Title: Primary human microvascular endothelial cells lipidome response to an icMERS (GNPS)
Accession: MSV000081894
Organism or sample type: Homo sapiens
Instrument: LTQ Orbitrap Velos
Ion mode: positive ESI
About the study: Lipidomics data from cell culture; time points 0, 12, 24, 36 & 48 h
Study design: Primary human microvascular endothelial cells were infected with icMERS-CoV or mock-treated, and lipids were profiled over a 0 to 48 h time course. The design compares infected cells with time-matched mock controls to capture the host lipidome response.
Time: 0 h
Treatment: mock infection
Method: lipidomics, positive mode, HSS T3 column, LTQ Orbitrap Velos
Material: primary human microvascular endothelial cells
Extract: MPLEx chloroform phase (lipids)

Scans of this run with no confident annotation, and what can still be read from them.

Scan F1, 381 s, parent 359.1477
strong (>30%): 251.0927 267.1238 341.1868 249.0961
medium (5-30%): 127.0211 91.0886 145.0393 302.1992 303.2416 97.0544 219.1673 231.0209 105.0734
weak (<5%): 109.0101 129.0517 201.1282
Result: The ion is C20H23O6+. A better scan would help confirm this. Much of the strong signal is not assigned to this ion.

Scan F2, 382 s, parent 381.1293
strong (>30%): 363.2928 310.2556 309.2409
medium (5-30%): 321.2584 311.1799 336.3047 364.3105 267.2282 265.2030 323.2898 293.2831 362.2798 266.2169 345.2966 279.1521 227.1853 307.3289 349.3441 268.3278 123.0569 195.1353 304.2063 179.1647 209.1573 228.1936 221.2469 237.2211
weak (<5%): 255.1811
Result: Ion formula probably C20H22NaO6+. Much of the strong signal is not assigned to this ion.

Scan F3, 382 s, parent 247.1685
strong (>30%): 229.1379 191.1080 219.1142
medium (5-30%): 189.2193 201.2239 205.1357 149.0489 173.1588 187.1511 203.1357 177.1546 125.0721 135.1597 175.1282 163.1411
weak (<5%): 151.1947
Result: The ion is C16H23O2+. A better scan would help confirm this. Much of the strong signal is not assigned to this ion.

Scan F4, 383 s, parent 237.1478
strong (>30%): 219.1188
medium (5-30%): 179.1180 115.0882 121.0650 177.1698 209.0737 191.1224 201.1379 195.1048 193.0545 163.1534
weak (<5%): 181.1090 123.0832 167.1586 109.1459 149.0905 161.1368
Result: The ion is C14H21O3+. A better scan would help confirm this. Much of the strong signal is not assigned to this ion.

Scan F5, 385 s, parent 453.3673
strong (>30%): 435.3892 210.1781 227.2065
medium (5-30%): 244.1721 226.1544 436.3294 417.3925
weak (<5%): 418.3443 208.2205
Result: Ion formula probably C26H49N2O4+. A better scan would help confirm this. Much of the strong signal is not assigned to this ion.

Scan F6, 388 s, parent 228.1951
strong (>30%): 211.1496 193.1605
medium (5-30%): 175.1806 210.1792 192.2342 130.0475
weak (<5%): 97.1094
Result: The ion is C13H26NO2+. A better scan would help confirm this. Much of the strong signal is not assigned to this ion.

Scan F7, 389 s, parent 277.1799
strong (>30%): 221.1169 [C13H17O3+ loss of C4H8]
medium (5-30%): 149.0595 [C9H9O2+] 165.0544 [C9H9O3+] 155.1066 [C9H15O2+] 259.1680 [C17H23O2+ loss of H2O] 109.1009 [C8H13+]
weak (<5%): 259.1324 193.1220 [C12H17O2+ loss of C5H8O] 137.0958 [C9H13O+] 217.1582 219.1373 123.0802
Result: C17H25O3+; most likely C17H24O3 as [M+H]+. No structure assigned.

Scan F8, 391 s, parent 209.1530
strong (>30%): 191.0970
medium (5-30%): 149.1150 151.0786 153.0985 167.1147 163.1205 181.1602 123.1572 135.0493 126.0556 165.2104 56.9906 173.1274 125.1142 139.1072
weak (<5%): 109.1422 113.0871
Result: Ion formula probably C13H21O2+. This ion alone may not settle the call. Much of the strong signal is not assigned to this ion.

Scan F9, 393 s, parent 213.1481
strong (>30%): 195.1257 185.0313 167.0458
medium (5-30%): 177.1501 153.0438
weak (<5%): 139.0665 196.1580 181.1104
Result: The ion is C12H21O3+. A better scan would help confirm this. Much of the strong signal is not assigned to this ion.

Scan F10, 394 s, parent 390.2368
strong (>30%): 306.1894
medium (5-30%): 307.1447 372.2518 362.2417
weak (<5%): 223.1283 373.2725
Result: The ion is C21H32N3O4+. A better scan would help confirm this. Much of the strong signal is not assigned to this ion.

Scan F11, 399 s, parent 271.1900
strong (>30%): 149.0594 [C9H9O2+]
medium (5-30%): 243.1741 235.1693 [C15H23O2+ loss of 2 H2O] 113.0592 [C6H9O2+] 213.1271 253.1597 229.1224 215.1421 243.1379 187.1108 [C13H15O+ loss of C2H12O3] 138.1273 121.0273 [C7H5O2+] 149.1318 [C11H17+] 229.1579 201.1262 [C14H17O+ loss of CH10O3] 109.1006 [C8H13+] 243.0999 233.1498 226.1510 225.1857 [C14H25O2+ loss of CH2O2] 183.1744 [C12H23O+ loss of C3H4O3] 158.1190 197.0941 215.1044
weak (<5%): 135.0805 [C9H11O+] 197.0830 123.0805 [C8H11O+] 145.1004 [C11H13+]
Result: Ion formula probably C15H27O4+. This spectrum alone may not be enough to confirm it.

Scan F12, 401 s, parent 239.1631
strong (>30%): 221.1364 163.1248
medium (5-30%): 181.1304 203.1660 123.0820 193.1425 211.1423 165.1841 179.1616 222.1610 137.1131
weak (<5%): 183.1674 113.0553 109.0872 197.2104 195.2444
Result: Ion formula probably C14H23O3+. This spectrum alone may not be enough to confirm it. Much of the strong signal is not assigned to this ion.

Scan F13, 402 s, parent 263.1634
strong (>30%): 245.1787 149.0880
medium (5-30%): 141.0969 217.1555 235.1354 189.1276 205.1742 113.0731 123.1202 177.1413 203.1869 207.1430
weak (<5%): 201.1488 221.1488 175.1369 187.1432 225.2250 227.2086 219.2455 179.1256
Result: The ion is C16H23O3+. A better scan would help confirm this. Much of the strong signal is not assigned to this ion.

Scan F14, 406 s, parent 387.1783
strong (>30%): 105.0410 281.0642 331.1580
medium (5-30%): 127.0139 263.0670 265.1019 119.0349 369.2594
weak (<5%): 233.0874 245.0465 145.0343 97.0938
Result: Ion formula probably C22H27O6+. A better scan would help confirm this. Much of the strong signal is not assigned to this ion.

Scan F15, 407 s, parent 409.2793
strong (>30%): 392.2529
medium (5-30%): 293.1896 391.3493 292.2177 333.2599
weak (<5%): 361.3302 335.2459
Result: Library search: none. Tentative formulas, best first: C21H37N4O4+, score 0.82. Neutral losses: NH3 to 392.2529.

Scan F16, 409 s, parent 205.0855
strong (>30%): 177.0907 [C11H13O2+ loss of CO] 177.1271 205.0859 [precursor] 149.0594 [C9H9O2+ loss of C3H4O] 135.0802 [C9H11O+ loss of C3H2O2] 149.0958 [C10H13O+ loss of C2O2] 159.0801 [C11H11O+ loss of CH2O2] 177.0544 [C10H9O3+ loss of C2H4] 187.1115
medium (5-30%): 107.0488 [C7H7O+ loss of C5H6O2] 149.1323 163.1114 135.1166 121.1006 [C9H13+ loss of C3O3] 109.1006 187.1477 163.1484 159.1168 107.0851 [C8H11+ loss of C4H2O3] 131.0854 [C10H11+ loss of C2H2O3] 147.1165 161.0950 [C11H13O+ loss of CO2] 121.0283 [C7H5O2+ loss of C5H8O] 163.0737
weak (<5%): 147.0803 [C10H11O+ loss of C2H2O2] 145.1015 121.0645 [C8H9O+ loss of C4H4O2] 176.0790
Result: Ion formula probably C12H13O3+.

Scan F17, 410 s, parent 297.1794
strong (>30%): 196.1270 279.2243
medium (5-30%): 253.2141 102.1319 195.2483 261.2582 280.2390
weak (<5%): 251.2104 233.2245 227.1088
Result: Ion formula probably C15H25N2O4+. A better scan would help confirm this. Much of the strong signal is not assigned to this ion.

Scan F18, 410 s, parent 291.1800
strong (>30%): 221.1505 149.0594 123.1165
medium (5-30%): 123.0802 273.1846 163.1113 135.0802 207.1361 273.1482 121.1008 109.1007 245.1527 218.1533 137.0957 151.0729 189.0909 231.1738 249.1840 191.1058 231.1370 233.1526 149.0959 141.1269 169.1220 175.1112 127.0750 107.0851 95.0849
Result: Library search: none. Tentative formulas, best first: C15H23N4O2+, score 0.24. Small ions: 123.1165 C9H15+, 109.1007 C8H13+, 95.0849 C7H11+.

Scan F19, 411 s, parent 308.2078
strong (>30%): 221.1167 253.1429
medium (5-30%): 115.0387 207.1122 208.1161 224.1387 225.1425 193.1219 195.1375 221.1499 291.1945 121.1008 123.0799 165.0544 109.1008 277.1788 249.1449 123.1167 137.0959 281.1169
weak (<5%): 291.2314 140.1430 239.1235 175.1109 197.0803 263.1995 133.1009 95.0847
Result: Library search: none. Formula: undetermined. Small ions: 123.1167 C9H15+, 121.1008 C9H13+, 109.1008 C8H13+.
